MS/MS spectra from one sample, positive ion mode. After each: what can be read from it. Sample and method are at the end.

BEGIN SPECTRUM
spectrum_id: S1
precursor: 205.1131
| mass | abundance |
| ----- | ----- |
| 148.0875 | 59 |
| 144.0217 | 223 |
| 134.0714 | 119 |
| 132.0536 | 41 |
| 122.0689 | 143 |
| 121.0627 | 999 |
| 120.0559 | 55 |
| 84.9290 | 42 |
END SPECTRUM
Not annotated. Elutes at 0.4 min.

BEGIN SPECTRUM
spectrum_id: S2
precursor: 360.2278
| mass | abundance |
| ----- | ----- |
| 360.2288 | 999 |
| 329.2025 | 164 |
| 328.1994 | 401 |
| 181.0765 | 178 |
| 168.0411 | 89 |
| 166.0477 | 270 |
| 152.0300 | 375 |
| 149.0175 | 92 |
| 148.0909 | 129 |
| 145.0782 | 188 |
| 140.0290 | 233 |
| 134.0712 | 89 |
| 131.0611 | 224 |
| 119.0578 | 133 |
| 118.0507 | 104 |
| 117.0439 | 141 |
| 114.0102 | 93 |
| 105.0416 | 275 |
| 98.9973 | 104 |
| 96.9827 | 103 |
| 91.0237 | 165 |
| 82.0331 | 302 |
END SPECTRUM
By mass alone: 134.0712 C7H8N3+. Elutes at 2.4 min.

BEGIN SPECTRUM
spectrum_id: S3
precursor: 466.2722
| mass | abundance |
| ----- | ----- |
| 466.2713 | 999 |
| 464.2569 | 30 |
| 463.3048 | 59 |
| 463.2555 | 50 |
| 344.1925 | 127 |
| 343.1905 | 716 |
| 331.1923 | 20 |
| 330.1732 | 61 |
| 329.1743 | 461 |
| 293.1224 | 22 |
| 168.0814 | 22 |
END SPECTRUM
Tentative formulas, best first: C22H41N3NaO4S+ 0.13. Elutes at 1.2 min.

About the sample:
Species: Moorena bouillonii
Acquired on: impact HD
Setting: Saipan
Shrimp association: shrimp
Latitude and longitude as deposited: 15.16 N, 145.70 E
Material: cyanobacterial biomass
Extract: dichloromethane-methanol (2:1)
Project: Moorena bouillonii extracts
Repository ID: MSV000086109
